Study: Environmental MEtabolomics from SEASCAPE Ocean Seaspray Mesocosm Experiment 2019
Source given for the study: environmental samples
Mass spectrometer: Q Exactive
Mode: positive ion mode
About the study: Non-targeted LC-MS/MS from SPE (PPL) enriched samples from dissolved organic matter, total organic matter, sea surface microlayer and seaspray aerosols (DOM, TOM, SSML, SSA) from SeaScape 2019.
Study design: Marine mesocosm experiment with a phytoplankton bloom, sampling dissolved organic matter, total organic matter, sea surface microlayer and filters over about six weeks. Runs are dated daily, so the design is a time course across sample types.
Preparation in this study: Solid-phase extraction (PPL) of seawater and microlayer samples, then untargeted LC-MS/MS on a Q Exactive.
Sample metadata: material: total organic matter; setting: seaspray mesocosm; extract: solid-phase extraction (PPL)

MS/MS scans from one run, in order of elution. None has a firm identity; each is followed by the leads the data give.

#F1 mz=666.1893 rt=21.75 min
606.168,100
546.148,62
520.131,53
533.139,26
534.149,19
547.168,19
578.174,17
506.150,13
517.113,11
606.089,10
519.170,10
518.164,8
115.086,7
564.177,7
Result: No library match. No confident formula. Mass differences fit C2H4O2 to 606.168, C6H10O4 to 520.131. Low-mass fragments fit 115.086 C5H11N2O+.

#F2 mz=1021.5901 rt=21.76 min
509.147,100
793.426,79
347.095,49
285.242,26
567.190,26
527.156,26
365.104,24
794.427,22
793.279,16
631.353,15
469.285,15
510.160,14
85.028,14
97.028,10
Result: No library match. No confident formula. Low-mass fragments fit 85.028 C4H5O2+.

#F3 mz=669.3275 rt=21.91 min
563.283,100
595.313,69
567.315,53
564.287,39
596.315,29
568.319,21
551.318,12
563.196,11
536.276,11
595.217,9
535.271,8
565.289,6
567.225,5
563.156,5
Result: Ion formula C38H45N4O7+; adduct and structure open. A better scan would help confirm this.

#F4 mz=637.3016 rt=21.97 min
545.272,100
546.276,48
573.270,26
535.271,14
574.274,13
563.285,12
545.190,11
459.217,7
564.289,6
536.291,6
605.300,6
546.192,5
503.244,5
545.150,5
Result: Ion formula C37H41N4O6+; adduct and structure open. A better scan would help confirm this.

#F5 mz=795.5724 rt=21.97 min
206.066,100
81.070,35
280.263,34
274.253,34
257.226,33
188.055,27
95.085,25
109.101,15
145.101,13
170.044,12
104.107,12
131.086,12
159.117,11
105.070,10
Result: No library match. No confident formula. Low-mass fragments fit 159.117 C12H15+, 145.101 C11H13+, 131.086 C10H11+, 109.101 C8H13+, 105.070 C8H9+, 104.107 C5H14NO+, 95.085 C7H11+, 81.070 C6H9+.

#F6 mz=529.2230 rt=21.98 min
456.231,100 <C31H28N4+•>
457.238,30 <C31H29N4+ (C2O3 lost)>
442.216,19 <C32H28NO+ (CHN3O2 lost)>
501.243,18
441.216,9
485.244,9
511.226,8
483.231,7
455.231,7
241.868,4
257.163,4
189.005,3
346.095,3
317.191,3
Result: Likely formula C33H28N4O3 ([M+H]+, ion C33H29N4O3+). A better scan would help confirm this. (p = 0.75).
Candidates for C33H28N4O3 [M+H]+, with the chance of each: Cc1cc(C)c(-c2c3nc(cc4nc(cc5[nH]c(c6c7[nH]c2cc7C(=O)OC6=O)CC5(C)C)C=C4)C=C3)c(C)c1 (0.21) | not listed (0.79)

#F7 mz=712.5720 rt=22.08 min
236.149,100 <C10H22NO5+>
476.358,59 <C25H50NO7+>
472.363,53 <C26H50NO6+>
454.352,24 <C26H48NO5+>
144.102,24 <C7H14NO2+>
458.348,20 <C25H48NO6+>
202.144,6 <C10H20NO3+>
162.111,6
476.303,5
472.308,4
237.153,4
474.390,4
473.379,3
Result: Ion formula probably C41H78NO8+. (p = 0.58)

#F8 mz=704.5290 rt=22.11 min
284.295,100 <C18H38NO+>
266.284,89 <C18H36N+>
510.488,73 <C32H64NO3+>
236.149,29 <C10H22NO5+>
244.227,27 <C14H30NO2+>
474.378,16 <C26H52NO6+>
492.477,15 <C32H62NO2+>
95.085,11 <C7H11+>
254.285,11 <C17H36N+>
109.101,9 <C8H13+>
184.074,9
81.070,9 <C6H9+>
60.044,7 <C2H6NO+>
83.085,6 <C6H11+>
Result: [M+H]+ of C38H73NO10; a weak lead is Alpha-Galactouronosylceramide II, CCCCCCCCCCCCCCCC(O)C(COC1OC(C(=O)O)C(O)C(O)C1O)NC(=O)C(O)CCCCCCCCCCCC or something close to it. (p = 0.64).
Candidates for C38H73NO10 [M+H]+, with the chance of each: Alpha-Galactouronosylceramide II, CCCCCCCCCCCCCCCC(O)C(COC1OC(C(=O)O)C(O)C(O)C1O)NC(=O)C(O)CCCCCCCCCCCC (0.64) | not listed (0.36)

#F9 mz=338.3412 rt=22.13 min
97.101,100 <C7H13+>
83.085,84 <C6H11+>
95.085,57 <C7H11+>
338.342,56 <C22H44NO+ precursor>
69.070,55 <C5H9+>
135.117,51 <C10H15+>
114.091,51 <C6H12NO+>
111.117,49 <C8H15+>
149.133,48 <C11H17+>
109.101,46 <C8H13+>
81.070,43 <C6H9+>
121.101,41 <C9H13+>
100.076,38 <C5H10NO+>
303.305,35 <C22H39+ (H2O + NH3 lost)>
Result: Likely formula C22H43NO ([M+H]+, ion C22H44NO+). Likely class: Fatty Acyls. (p = 0.96)

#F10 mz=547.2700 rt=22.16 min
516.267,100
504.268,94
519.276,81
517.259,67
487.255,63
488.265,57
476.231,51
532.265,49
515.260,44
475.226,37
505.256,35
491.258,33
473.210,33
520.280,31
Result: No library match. No confident formula. Mass differences fit CO to 519.276, CH2O to 517.259.

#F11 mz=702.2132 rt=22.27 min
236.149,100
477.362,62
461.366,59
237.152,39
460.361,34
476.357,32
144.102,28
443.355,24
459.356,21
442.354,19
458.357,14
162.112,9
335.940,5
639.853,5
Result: Reads as siloxane background ion. A better scan would help confirm this. (p = 0.93)

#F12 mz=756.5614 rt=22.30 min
310.310,100 <C20H40NO+>
292.300,94 <C20H38N+>
562.519,45 <C36H68NO3+>
95.085,25 <C7H11+>
109.101,19 <C8H13+>
285.243,17 <C17H33O3+>
81.070,15 <C6H9+>
83.085,8 <C6H11+>
123.117,8 <C9H15+>
544.507,8 <C36H66NO2+>
97.101,7 <C7H13+>
280.300,7 <C19H38N+>
121.101,7 <C9H13+>
60.044,6 <C2H6NO+>
Result: [M+H]+ of C42H77NO10; a weak lead is CCCCC=CCCCCCCCCC(O)C(=O)NC(COC1OC(C(=O)O)C(O)C(O)C1O)C(O)CCCCCCCCCC=CCCCCCC or something close to it. (p = 0.52).
Candidates for C42H77NO10 [M+H]+, with the chance of each: CCCCC=CCCCCCCCCC(O)C(=O)NC(COC1OC(C(=O)O)C(O)C(O)C1O)C(O)CCCCCCCCCC=CCCCCCC (0.19) | not listed (0.81)

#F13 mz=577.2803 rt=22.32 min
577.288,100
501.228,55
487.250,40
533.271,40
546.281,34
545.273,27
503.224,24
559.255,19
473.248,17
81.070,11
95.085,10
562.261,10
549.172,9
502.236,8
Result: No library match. No confident formula. Low-mass fragments fit 95.085 C7H11+, 81.070 C6H9+.

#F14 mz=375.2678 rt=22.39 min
375.268,100 <C27H35O+ precursor>
264.151,42 <C19H20O+•>
69.070,20 <C5H9+>
249.127,15 <C18H17O+>
265.158,14 <C19H21O+>
263.142,8 <C19H19O+>
247.148,7 <C19H19+>
221.132,7 <C17H17+>
111.116,6 <C8H15+>
236.156,3
181.101,3 <C14H13+>
339.126,3
209.133,3 <C16H17+>
223.149,3
Result: Ion formula probably C27H35O+. (p = 0.58).
Candidates for C27H34O [M+H]+, with the chance of each: CC(C)CC=CC(C)C1CC=C2C3=C(C=CC21C)C1(C)CCC(=O)C=C1C=C3 (in silico) (0.15) | not listed (0.85)

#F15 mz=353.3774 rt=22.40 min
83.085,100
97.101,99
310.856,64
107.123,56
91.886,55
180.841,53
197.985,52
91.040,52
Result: Tentatively the lipid FOH 24:1 (C24H48O, [M+H]+).
